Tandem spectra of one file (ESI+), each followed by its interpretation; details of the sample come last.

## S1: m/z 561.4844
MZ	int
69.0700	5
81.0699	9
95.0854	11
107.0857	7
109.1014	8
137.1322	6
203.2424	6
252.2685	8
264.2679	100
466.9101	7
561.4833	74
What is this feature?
The ion is C34H66NaO4+. This ion alone may not settle the call. Some main peaks are unassigned, so the spectrum may be mixed. tR 413 s.

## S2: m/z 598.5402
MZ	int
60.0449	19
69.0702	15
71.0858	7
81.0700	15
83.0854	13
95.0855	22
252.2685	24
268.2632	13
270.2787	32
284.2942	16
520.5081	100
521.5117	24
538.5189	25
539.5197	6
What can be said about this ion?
Best ion formula, uncertain: C36H72NO5+. (p = 0.84). tR 423 s.
Assigned peaks: 538.5189 = C34H68NO3+ (loss of C2H4O2); 520.5081 = C34H66NO2+ (loss of C2H6O3); 284.2942 = C18H38NO+; 270.2787 = C17H36NO+; 268.2632 = C17H34NO+; 252.2685 = C17H34N+; 95.0855 = C7H11+; 83.0854 = C6H11+; 81.0700 = C6H9+; 71.0858 = C5H11+; 69.0702 = C5H9+

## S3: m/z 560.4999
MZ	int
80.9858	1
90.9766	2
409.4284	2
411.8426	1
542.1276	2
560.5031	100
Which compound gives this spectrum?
The ion is C34H67NNaO3+. This ion alone may not settle the call. tR 442 s.

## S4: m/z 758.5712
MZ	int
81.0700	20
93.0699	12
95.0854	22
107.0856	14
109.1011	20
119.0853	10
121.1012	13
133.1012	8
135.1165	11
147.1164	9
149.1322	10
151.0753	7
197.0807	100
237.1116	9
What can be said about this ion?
By mass alone: 149.1322 C11H17+, 147.1164 C11H15+, 135.1165 C10H15+, 133.1012 C10H13+, 121.1012 C9H13+, 119.0853 C9H11+, 109.1011 C8H13+, 107.0856 C8H11+, 95.0854 C7H11+, 93.0699 C7H9+, 81.0700 C6H9+. Ranked ion formulas (unconfirmed): C49H76NO5+, score 0.21; C42H81NO8P+, score 0.20. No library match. tR 458 s.

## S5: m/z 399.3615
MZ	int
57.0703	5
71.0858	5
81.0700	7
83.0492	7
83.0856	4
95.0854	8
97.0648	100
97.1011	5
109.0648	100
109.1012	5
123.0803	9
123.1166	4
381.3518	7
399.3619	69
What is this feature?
Tentatively campest-4-en-3-one, CC(C)C(C)CCC(C)C1CCC2C3CCC4=CC(=O)CCC4(C)C3CCC12C (C28H46O, [M+H]+). Likely class: Steroids and steroid derivatives. (p = 0.70). tR 420 s.
Assigned peaks: 399.3619 = C28H47O+ precursor; 381.3518 = C28H45+ (loss of H2O); 123.0803 = C8H11O+; 109.1012 = C8H13+; 109.0648 = C7H9O+; 97.1011 = C7H13+; 97.0648 = C6H9O+; 95.0854 = C7H11+; 83.0856 = C6H11+; 83.0492 = C5H7O+; 81.0700 = C6H9+; 71.0858 = C5H11+; 57.0703 = C4H9+
Possible structures for C28H46O [M+H]+ (probability): campest-4-en-3-one, CC(C)C(C)CCC(C)C1CCC2C3CCC4=CC(=O)CCC4(C)C3CCC12C, p=0.70; CCC(C)CCCC(C)C1CCC2C3CCC4=CC(=O)CCC4(C)C3CCC12C, p=0.03; something else, p=0.27

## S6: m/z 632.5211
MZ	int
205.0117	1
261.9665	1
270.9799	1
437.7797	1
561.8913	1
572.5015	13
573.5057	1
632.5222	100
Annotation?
Reads as inorganic or metal-containing ion. (p = 0.65). tR 424 s.

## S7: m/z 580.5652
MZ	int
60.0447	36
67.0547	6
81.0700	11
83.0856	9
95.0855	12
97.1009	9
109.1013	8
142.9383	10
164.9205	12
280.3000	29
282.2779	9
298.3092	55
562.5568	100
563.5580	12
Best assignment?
A weak lead: Cer 37:1;O2, C37H73NO3, [M+H]+. (p = 0.61). tR 480 s.
Assigned peaks: 562.5568 = C37H72NO2+ (loss of H2O); 298.3092 = C19H40NO+; 282.2779 = C18H36NO+; 280.3000 = C19H38N+; 109.1013 = C8H13+; 97.1009 = C7H13+; 95.0855 = C7H11+; 83.0856 = C6H11+; 81.0700 = C6H9+; 67.0547 = C5H7+; 60.0447 = C2H6NO+

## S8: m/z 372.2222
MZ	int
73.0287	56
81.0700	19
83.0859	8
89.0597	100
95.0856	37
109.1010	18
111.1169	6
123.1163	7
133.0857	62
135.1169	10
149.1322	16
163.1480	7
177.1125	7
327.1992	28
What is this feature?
Ion C15H34NO9+, likely [M+NH4]+ of C15H30O9; structure open. Likely class: Carboxylic acids and derivatives. This scan alone may not settle the call. (p = 0.90). tR 424 s.
Assigned peaks: 327.1992 = C14H31O8+ (loss of CH3NO); 177.1125 = C8H17O4+; 163.1480 = C12H19+; 149.1322 = C11H17+; 135.1169 = C10H15+; 133.0857 = C6H13O3+; 123.1163 = C9H15+; 111.1169 = C8H15+; 109.1010 = C8H13+; 95.0856 = C7H11+; 89.0597 = C4H9O2+; 83.0859 = C6H11+; 81.0700 = C6H9+; 73.0287 = C3H5O2+
Possible structures for C15H30O9 [M+NH4]+ (probability): O=COCCOCCOCCOCCOCCOCCOCCO (in silico), p=0.20; O=C(O)CCOCCOCCOCCOCCOCCOCCO, p=0.05; something else, p=0.75

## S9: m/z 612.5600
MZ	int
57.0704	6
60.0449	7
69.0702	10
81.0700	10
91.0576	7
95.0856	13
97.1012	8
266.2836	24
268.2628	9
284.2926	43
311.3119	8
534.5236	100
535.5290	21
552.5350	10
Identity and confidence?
By mass alone: 97.1012 C7H13+, 95.0856 C7H11+, 81.0700 C6H9+, 69.0702 C5H9+, 60.0449 C2H6NO+, 57.0704 C4H9+. Formula: undetermined. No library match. tR 437 s.

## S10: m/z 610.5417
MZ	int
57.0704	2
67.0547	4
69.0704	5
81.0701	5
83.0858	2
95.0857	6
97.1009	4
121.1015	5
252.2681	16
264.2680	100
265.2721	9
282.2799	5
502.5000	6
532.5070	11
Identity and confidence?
By mass alone: 95.0857 C7H11+, 81.0701 C6H9+. Ranked ion formulas (unconfirmed): C37H72NO5+, score 0.46. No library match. tR 425 s.

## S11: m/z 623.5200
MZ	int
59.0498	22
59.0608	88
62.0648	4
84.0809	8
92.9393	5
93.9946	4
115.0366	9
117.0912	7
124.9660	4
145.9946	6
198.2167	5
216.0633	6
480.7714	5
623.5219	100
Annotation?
By mass alone: 117.0912 C6H13O2+, 84.0809 C5H10N+, 59.0608 C2H7N2+, 59.0498 C3H7O+. Formula: undetermined. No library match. tR 432 s.

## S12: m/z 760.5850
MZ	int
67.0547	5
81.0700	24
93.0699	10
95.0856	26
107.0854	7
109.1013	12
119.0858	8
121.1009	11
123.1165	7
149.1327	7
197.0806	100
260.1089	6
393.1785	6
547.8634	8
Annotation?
Best ion formula, uncertain: C49H78NO5+. This spectrum alone may not be enough to confirm it. (p = 0.52). tR 444 s.
Assigned peaks: 197.0806 = C10H13O4+; 149.1327 = C11H17+; 123.1165 = C9H15+; 121.1009 = C9H13+; 119.0858 = C9H11+; 109.1013 = C8H13+; 107.0854 = C8H11+; 95.0856 = C7H11+; 93.0699 = C7H9+; 81.0700 = C6H9+; 67.0547 = C5H7+

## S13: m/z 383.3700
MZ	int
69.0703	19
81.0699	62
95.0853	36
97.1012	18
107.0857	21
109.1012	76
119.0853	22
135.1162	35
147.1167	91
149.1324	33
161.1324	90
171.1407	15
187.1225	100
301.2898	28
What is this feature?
By mass alone: 161.1324 C12H17+, 149.1324 C11H17+, 147.1167 C11H15+, 135.1162 C10H15+, 119.0853 C9H11+, 109.1012 C8H13+, 107.0857 C8H11+, 97.1012 C7H13+, 95.0853 C7H11+, 81.0699 C6H9+, 69.0703 C5H9+. Formula: undetermined. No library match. tR 442 s.

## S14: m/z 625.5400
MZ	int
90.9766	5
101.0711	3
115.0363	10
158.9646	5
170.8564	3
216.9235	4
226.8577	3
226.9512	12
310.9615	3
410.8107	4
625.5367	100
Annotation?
Reads as inorganic or metal-containing ion. (p = 0.65). tR 475 s.

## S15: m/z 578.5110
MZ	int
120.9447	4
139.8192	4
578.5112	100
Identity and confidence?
The ion is C34H69NNaO4+. This ion alone may not settle the call. tR 422 s.

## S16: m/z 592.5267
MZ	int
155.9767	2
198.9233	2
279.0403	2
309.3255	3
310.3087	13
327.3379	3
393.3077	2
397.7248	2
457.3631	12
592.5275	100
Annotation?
The ion is C35H71NNaO4+. This ion alone may not settle the call. tR 434 s.

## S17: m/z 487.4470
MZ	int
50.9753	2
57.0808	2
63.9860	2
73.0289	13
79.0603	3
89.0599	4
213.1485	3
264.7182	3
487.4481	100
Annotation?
By mass alone: 89.0599 C4H9O2+, 73.0289 C3H5O2+. Often a marker: 89.0599 (polyethylene glycol unit); isomers are possible. Ranked ion formulas (unconfirmed): C28H59N2O4+, score 0.21. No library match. tR 449 s.

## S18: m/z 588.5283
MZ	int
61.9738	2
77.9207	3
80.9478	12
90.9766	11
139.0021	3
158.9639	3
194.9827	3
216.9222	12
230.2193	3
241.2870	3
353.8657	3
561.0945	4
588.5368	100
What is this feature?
Reads as inorganic or metal-containing ion. (p = 0.65). tR 461 s.

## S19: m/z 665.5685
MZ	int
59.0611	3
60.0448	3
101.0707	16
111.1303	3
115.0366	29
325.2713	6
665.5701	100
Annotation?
By mass alone: 101.0707 C4H9N2O+, 60.0448 C2H6NO+, 59.0611 C2H7N2+. Formula: undetermined. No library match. tR 440 s.

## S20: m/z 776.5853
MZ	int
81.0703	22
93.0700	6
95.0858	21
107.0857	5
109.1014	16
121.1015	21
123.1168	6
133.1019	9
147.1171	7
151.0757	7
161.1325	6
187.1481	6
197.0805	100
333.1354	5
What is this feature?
By mass alone: 161.1325 C12H17+, 147.1171 C11H15+, 133.1019 C10H13+, 123.1168 C9H15+, 121.1015 C9H13+, 109.1014 C8H13+, 107.0857 C8H11+, 95.0858 C7H11+, 93.0700 C7H9+, 81.0703 C6H9+. Formula: undetermined. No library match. tR 411 s.

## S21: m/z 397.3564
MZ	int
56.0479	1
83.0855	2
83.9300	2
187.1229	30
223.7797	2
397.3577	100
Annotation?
Best ion formula, uncertain: C27H45N2+. Likely class: Azoles. (p = 0.89). tR 447 s.
Assigned peaks: 397.3577 = C27H45N2+ precursor; 187.1229 = C12H15N2+; 83.0855 = C6H11+
Possible structures for C27H45N2 [M]+ (probability): 1-pentadecyl-3-phenyl-2-propan-2-ylimidazol-1-ium, CCCCCCCCCCCCCCC[n+]1ccn(-c2ccccc2)c1C(C)C, p=0.22; 1-pentadecyl-3-phenyl-2-propylimidazol-1-ium, CCCCCCCCCCCCCCC[n+]1ccn(-c2ccccc2)c1CCC, p=0.08; something else, p=0.70

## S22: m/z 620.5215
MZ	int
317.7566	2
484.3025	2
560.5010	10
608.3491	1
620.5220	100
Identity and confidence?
Best ion formula, uncertain: C36H71NNaO5+. This ion alone may not settle the call. (p = 0.83). tR 426 s.
Assigned peaks: 620.5220 = C36H71NNaO5+ precursor; 560.5010 = C34H67NNaO3+ (loss of C2H4O2)

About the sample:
Source given for the study: environmental samples
Acquired on: Q Exactive
Preparation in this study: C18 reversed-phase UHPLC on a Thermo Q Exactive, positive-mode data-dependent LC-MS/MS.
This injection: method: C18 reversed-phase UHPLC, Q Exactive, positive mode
Title: EMP 500 Metabolomics
Tags: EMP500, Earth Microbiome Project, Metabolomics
